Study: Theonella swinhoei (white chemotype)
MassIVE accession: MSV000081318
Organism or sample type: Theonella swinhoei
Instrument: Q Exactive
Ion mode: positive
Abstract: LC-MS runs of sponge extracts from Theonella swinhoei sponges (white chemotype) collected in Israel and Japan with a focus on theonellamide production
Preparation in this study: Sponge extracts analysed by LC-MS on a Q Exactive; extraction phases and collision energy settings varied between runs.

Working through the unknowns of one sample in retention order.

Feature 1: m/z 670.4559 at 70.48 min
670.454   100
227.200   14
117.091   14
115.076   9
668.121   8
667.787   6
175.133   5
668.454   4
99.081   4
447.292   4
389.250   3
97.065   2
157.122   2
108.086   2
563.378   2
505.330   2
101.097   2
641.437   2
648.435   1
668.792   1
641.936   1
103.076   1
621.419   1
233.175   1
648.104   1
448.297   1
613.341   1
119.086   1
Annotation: Small ions: 119.086 C9H11+, 117.091 C6H13O2+, 115.076 C6H11O2+, 103.076 C5H11O2+, 101.097 C6H13O+, 99.081 C6H11O+, 97.065 C6H9O+.

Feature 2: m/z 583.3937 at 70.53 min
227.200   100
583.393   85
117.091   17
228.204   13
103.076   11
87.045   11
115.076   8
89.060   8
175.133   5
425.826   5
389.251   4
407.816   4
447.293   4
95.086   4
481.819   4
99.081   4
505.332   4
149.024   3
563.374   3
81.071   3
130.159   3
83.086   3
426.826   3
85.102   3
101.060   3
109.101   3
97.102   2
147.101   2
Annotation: Small ions: 117.091 C6H13O2+, 115.076 C6H11O2+, 103.076 C5H11O2+, 89.060 C4H9O2+, 87.045 C4H7O2+.

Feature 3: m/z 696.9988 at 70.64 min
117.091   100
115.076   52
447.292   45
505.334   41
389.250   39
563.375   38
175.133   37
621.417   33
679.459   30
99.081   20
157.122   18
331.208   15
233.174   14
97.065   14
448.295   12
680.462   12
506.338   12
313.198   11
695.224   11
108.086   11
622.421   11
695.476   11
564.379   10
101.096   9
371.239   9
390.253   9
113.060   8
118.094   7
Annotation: Small ions: 113.060 C6H9O2+, 101.096 C6H13O+, 99.081 C6H11O+, 97.065 C6H9O+.

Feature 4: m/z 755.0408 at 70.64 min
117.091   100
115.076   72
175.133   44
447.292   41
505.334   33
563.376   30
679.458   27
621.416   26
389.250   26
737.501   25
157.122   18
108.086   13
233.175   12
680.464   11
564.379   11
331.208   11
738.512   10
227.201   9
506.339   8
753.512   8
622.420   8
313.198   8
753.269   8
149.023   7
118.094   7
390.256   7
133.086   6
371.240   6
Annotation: Small ions: 115.076 C6H11O2+.

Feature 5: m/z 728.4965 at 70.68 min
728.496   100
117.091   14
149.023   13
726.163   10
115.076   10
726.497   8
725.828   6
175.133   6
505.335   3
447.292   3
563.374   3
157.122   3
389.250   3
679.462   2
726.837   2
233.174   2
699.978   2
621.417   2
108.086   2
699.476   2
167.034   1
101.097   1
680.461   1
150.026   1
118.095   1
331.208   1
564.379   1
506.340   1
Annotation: Small ions: 115.076 C6H11O2+, 101.097 C6H13O+.

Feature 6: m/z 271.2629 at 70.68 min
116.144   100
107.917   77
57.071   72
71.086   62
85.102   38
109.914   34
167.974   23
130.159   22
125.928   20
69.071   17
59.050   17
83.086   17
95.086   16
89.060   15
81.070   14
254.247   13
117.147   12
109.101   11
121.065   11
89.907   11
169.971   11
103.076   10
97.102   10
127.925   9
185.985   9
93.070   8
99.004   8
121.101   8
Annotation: Small ions: 103.076 C5H11O2+, 97.102 C7H13+, 89.060 C4H9O2+, 85.102 C6H13+, 83.086 C6H11+, 71.086 C5H11+, 69.071 C5H9+, 59.050 C3H7O+, 57.071 C4H9+.

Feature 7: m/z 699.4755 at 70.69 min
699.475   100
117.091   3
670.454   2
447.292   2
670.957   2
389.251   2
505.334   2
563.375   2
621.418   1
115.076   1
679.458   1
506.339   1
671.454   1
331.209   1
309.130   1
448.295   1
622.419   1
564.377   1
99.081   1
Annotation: Small ions: 115.076 C6H11O2+, 99.081 C6H11O+.

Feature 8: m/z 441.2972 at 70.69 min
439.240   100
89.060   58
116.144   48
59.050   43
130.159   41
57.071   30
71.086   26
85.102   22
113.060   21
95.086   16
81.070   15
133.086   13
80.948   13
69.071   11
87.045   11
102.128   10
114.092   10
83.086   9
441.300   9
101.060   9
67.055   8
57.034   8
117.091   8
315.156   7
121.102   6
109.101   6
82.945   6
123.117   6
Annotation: Small ions: 130.159 C8H20N+, 123.117 C9H15+, 121.102 C9H13+, 116.144 C7H18N+, 114.092 C6H12NO+, 109.101 C8H13+, 102.128 C6H16N+, 101.060 C5H9O2+, 95.086 C7H11+, 89.060 C4H9O2+, 87.045 C4H7O2+, 85.102 C6H13+, 83.086 C6H11+, 81.070 C6H9+, 71.086 C5H11+, 69.071 C5H9+, 67.055 C5H7+, 59.050 C3H7O+, 57.071 C4H9+, 57.034 C3H5O+.

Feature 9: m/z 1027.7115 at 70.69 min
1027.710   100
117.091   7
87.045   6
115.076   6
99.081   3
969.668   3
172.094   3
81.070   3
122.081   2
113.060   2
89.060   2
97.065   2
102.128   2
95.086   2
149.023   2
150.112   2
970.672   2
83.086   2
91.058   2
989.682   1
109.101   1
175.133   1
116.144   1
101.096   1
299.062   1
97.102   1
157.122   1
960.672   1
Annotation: Small ions: 122.081 C4H12NO3+, 116.144 C7H18N+, 115.076 C6H11O2+, 113.060 C6H9O2+, 109.101 C8H13+, 102.128 C6H16N+, 101.096 C6H13O+, 99.081 C6H11O+, 97.102 C7H13+, 97.065 C6H9O+, 95.086 C7H11+, 89.060 C4H9O2+, 87.045 C4H7O2+, 83.086 C6H11+, 81.070 C6H9+.

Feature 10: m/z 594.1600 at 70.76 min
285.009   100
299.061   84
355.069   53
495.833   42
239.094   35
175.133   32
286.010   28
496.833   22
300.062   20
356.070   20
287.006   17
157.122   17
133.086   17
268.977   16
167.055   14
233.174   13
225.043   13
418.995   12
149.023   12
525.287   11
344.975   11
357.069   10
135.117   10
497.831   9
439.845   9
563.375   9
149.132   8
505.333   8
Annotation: Small ions: 149.132 C11H17+, 135.117 C10H15+.

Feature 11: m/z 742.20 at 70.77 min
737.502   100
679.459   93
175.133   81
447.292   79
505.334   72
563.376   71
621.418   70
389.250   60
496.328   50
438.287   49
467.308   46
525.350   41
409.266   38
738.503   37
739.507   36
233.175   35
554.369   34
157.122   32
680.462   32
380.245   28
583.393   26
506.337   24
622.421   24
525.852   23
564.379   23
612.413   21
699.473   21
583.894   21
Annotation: Likely siloxane background ion. A better scan would help confirm this. Estimated probability 0.93.

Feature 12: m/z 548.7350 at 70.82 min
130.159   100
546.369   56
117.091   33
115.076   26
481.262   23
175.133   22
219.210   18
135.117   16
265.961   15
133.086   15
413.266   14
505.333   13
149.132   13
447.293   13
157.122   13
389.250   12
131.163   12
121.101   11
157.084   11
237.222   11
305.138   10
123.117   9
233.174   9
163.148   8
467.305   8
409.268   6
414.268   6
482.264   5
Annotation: Small ions: 135.117 C10H15+, 130.159 C8H20N+, 123.117 C9H15+, 121.101 C9H13+, 117.091 C6H13O2+, 115.076 C6H11O2+.

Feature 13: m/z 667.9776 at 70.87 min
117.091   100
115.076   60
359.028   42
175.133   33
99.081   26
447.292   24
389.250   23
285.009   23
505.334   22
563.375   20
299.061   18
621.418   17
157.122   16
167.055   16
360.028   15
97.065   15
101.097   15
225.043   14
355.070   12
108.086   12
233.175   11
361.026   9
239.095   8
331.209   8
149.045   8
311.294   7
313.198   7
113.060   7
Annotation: Small ions: 117.091 C6H13O2+, 115.076 C6H11O2+, 101.097 C6H13O+, 99.081 C6H11O+, 97.065 C6H9O+.

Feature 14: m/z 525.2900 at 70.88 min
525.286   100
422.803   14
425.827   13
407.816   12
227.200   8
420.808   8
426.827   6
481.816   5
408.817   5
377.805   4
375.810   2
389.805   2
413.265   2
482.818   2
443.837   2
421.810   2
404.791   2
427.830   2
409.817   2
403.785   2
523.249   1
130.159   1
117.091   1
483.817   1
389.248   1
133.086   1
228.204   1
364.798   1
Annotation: Small ions: 130.159 C8H20N+, 117.091 C6H13O2+.

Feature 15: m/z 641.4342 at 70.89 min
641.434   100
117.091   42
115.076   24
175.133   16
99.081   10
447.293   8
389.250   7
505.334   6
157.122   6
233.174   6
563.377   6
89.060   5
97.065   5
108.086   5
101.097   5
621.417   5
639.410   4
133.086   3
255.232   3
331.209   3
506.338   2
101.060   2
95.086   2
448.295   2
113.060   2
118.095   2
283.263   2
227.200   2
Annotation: Small ions: 117.091 C6H13O2+, 115.076 C6H11O2+, 113.060 C6H9O2+, 101.097 C6H13O+, 101.060 C5H9O2+, 99.081 C6H11O+, 97.065 C6H9O+, 95.086 C7H11+, 89.060 C4H9O2+.

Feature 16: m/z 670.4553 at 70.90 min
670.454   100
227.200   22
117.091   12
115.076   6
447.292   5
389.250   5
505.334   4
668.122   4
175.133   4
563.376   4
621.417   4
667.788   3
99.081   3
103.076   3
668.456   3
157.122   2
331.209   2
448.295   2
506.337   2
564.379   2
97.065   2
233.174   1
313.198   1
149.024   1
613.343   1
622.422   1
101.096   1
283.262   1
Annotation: Small ions: 117.091 C6H13O2+, 115.076 C6H11O2+, 103.076 C5H11O2+, 101.096 C6H13O+, 99.081 C6H11O+, 97.065 C6H9O+.

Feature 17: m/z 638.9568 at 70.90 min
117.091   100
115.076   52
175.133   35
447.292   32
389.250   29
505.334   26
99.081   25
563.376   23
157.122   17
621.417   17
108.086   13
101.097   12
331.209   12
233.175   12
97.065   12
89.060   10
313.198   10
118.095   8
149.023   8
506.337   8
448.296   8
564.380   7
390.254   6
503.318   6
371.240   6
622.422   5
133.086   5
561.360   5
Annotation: Small ions: 117.091 C6H13O2+, 115.076 C6H11O2+, 101.097 C6H13O+, 99.081 C6H11O+, 97.065 C6H9O+, 89.060 C4H9O2+.

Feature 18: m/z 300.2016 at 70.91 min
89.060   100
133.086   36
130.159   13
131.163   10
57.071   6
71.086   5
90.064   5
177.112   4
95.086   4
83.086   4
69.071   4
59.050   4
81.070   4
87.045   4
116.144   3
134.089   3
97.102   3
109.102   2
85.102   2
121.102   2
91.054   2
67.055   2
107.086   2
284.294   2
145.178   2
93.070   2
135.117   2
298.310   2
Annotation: Small ions: 130.159 C8H20N+, 89.060 C4H9O2+, 57.071 C4H9+.

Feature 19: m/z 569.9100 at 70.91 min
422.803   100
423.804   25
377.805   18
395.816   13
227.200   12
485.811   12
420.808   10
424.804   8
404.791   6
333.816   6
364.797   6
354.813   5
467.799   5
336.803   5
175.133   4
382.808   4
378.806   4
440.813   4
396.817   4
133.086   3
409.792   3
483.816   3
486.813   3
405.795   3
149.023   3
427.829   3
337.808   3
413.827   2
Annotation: Likely inorganic or metal-containing ion. Estimated probability 0.80.
